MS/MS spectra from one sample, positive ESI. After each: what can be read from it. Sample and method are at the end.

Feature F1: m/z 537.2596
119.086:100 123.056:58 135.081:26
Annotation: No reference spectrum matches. Tentative formulas, best first: C30H37N2O7+ (95% of fragment height). Under C30H37N2O7+: fragments: 135.081 C9H11O+, 123.056 C6H7N2O+, 119.086 C9H11+. Retention 49 s. CE 30.

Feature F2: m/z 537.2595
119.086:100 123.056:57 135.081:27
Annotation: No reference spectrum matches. Tentative formulas, best first: C30H37N2O7+ (96% of fragment height). Under C30H37N2O7+: assigned ions: 135.081 C9H11O+, 123.056 C6H7N2O+, 119.086 C9H11+. Retention 38 s. CE 30.

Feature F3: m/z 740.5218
57.071:31[C4H9+] 67.055:25[C5H7+] 71.086:28[C5H11+] 81.071:38[C6H9+] 91.055:25[C7H7+] 95.086:47[C7H11+] 109.102:26[C8H13+] 119.086:27[C9H11+] 313.274:100 599.503:26
Annotation: Ion formula C41H75NO8P+; adduct and structure open. (p = 1.00). Retention 48 s. CE 30.

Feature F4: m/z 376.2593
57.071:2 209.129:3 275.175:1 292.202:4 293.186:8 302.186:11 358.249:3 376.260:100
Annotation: Ion formula C21H34N3O3+; adduct and structure open. Retention 39 s. CE 30.

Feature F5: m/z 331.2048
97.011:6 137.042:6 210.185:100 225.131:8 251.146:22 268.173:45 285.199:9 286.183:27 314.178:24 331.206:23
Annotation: Ion formula C16H31N2O3S+; adduct and structure open. Retention 38 s. CE 30.

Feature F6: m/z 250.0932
136.062:100[C5H6N5+] 250.094:10[C10H12N5O3+ precursor]
Annotation: Ion formula C10H12N5O3+; adduct and structure open. This scan alone may not settle the call. (p = 0.90). Retention 47 s. CE 30.
Ranked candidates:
Adenosine, Nc1ncnc2c1ncn2C1OC(CO)C(O)C1O as [M+H-H2O]+ 0.30
Nc1ncnc2c1ncn2C1OC(CO)C=C1O as [M+H]+ 0.05
Nc1ncnc2c1ncn2C1C=C(O)C(CO)O1 as [M+H]+ (in silico) 0.03
other 0.62

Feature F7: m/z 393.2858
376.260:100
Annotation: Best ion formula, uncertain: C21H37N4O3+. Retention 46 s. CE 30.

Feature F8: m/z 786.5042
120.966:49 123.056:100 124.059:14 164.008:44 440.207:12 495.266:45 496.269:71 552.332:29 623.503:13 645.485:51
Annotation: Best ion formula, uncertain: C43H74NNaO8P+. Retention 42 s. CE 30.

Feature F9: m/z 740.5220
57.071:29[C4H9+] 67.055:23[C5H7+] 71.086:28[C5H11+] 81.071:34[C6H9+] 91.055:22[C7H7+] 95.086:46[C7H11+] 109.102:26[C8H13+] 119.086:23[C9H11+] 313.274:100 599.503:26
Annotation: Ion formula C41H75NO8P+; adduct and structure open. Class: Glycerophospholipids. (p = 1.00). Retention 40 s. CE 30.

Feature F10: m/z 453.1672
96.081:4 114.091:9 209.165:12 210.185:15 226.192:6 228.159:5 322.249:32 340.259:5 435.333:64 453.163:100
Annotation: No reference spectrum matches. No formula scored well. Fragments with one fitting formula: 114.091 C6H12NO+, 96.081 C6H10N+. Retention 38 s. CE 30.

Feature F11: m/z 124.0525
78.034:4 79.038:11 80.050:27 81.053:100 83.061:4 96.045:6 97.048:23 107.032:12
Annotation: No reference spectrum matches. No formula scored well. Fragments with one fitting formula: 96.045 C5H6NO+, 80.050 C5H6N+. The spectrum may be mixed. Retention 45 s. CE 30.

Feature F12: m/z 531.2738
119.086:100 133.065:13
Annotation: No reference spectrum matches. Tentative formulas, best first: C33H39O6+ (100% of fragment height). If right, neutral C33H38O6, [M+H]+. Under C33H39O6+: main product ions: 133.065 C9H9O+, 119.086 C9H11+. Retention 41 s. CE 30.

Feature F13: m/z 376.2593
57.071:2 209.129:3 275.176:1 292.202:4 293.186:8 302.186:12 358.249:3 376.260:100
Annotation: Ion formula C21H34N3O3+; adduct and structure open. Retention 42 s. CE 30.

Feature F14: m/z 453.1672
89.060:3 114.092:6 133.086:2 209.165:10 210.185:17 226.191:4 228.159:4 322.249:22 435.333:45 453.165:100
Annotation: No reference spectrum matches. No formula scored well. Fragments with one fitting formula: 114.092 C6H12NO+, 89.060 C4H9O2+. Retention 42 s. CE 30.

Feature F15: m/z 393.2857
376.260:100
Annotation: Best ion formula, uncertain: C21H37N4O3+. Retention 39 s. CE 30.

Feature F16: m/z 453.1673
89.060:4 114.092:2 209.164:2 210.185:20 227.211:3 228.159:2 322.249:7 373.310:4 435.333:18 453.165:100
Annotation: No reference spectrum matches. No formula scored well. Fragments with one fitting formula: 114.092 C6H12NO+, 89.060 C4H9O2+. Commonly read as 89.060 (polyethylene glycol unit), though other structures fit. Retention 49 s. CE 30.

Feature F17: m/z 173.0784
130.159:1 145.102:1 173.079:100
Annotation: Ion formula C6H14NaO4+; adduct and structure open. This ion alone may not settle the call. Retention 42 s. CE 30.

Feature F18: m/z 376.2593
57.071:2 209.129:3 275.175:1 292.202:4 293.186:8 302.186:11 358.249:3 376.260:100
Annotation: Ion formula C21H34N3O3+; adduct and structure open. Retention 49 s. CE 30.

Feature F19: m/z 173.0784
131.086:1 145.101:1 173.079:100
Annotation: Ion formula C6H14NaO4+; adduct and structure open. This ion alone may not settle the call. Retention 38 s. CE 30.

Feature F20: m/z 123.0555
78.035:3[C5H4N+ (CH3NO lost)] 80.050:18[C5H6N+ (HNCO lost)] 96.045:4[C5H6NO+ (HCN lost)] 106.029:2[C6H4NO+ (NH3 lost)] 123.056:100[C6H7N2O+ precursor]
Annotation: Likely Nicotinamide, NC(=O)c1cccnc1 or a close isomer (C6H6N2O, [M+H]+). (p = 0.73). Retention 48 s. CE 30.
Ranked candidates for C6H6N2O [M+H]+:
Nicotinamide, NC(=O)c1cccnc1 0.22
other 0.78

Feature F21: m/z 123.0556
78.034:3[C5H4N+ (CH3NO lost)] 80.050:18[C5H6N+ (HNCO lost)] 96.045:3[C5H6NO+ (HCN lost)] 106.029:2[C6H4NO+ (NH3 lost)] 123.056:100[C6H7N2O+ precursor]
Annotation: Likely Nicotinamide, NC(=O)c1cccnc1 or a close isomer (C6H6N2O, [M+H]+). Class: Pyridines and derivatives. (p = 0.73). Retention 44 s. CE 30.
Ranked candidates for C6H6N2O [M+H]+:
Nicotinamide, NC(=O)c1cccnc1 0.22
other 0.78

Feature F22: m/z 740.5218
57.071:30[C4H9+] 71.086:29[C5H11+] 81.071:35[C6H9+] 85.102:23[C6H13+] 91.055:24[C7H7+] 95.086:47[C7H11+] 109.102:24[C8H13+] 119.086:27[C9H11+] 313.274:100 599.503:24
Annotation: Ion formula C41H75NO8P+; adduct and structure open. (p = 1.00). Retention 44 s. CE 30.

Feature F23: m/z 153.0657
92.050:2[C6H6N+ (CH3NO2 lost)] 136.039:46[C7H6NO2+ (NH3 lost)] 153.066:100[C7H9N2O2+ precursor]
Annotation: Likely N1-Methyl-4-pyridone-3-carboxamide, Cn1ccc(=O)c(C(N)=O)c1 (C7H8N2O2, [M+H]+). (p = 0.79). Retention 47 s. CE 30.
Ranked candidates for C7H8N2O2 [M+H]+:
N1-Methyl-4-pyridone-3-carboxamide, Cn1ccc(=O)c(C(N)=O)c1 0.79
other 0.21

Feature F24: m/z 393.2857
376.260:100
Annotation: Best ion formula, uncertain: C21H37N4O3+. Retention 43 s. CE 30.

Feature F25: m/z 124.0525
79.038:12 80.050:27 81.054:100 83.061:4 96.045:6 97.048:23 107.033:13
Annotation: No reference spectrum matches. No formula scored well. Fragments with one fitting formula: 96.045 C5H6NO+, 80.050 C5H6N+. The spectrum may be mixed. Retention 41 s. CE 30.

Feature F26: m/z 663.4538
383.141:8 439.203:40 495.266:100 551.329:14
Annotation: [M+H]+ of C42H63O4P; best candidate, uncertain: Tris(2,4-di-tert-butylphenyl)phosphate, CC(C)(C)c1ccc(OP(=O)(Oc2ccc(C(C)(C)C)cc2C(C)(C)C)Oc2ccc(C(C)(C)C)cc2C(C)(C)C)c(C(C)(C)C)c1. Retention 49 s. CE 30.

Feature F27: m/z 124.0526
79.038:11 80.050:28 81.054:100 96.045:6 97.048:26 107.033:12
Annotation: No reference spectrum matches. No formula scored well. Fragments with one fitting formula: 96.045 C5H6NO+, 80.050 C5H6N+. The spectrum may be mixed. Retention 49 s. CE 30.

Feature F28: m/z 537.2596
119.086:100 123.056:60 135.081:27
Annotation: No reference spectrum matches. Tentative formulas, best first: C30H37N2O7+ (95% of fragment height). Under C30H37N2O7+: main product ions: 135.081 C9H11O+, 123.056 C6H7N2O+, 119.086 C9H11+. Retention 46 s. CE 30.

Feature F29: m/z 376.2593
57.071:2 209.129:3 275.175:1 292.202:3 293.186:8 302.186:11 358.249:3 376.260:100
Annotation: Ion formula C21H34N3O3+; adduct and structure open. Retention 46 s. CE 30.

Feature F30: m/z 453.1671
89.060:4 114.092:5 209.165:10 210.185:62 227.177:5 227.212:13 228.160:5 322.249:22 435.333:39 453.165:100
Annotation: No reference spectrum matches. No formula scored well. Fragments with one fitting formula: 114.092 C6H12NO+, 89.060 C4H9O2+. Retention 45 s. CE 30.

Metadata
Organism: Mus musculus
Instrument: Thermo Q Exactive HF-X Orbitrap
Material: Liver
Method: HILIC positive mode
Extract: acetonitrile/methanol/water 4/4/2
Treatment: fed (control)
Genotype: wild type
Sample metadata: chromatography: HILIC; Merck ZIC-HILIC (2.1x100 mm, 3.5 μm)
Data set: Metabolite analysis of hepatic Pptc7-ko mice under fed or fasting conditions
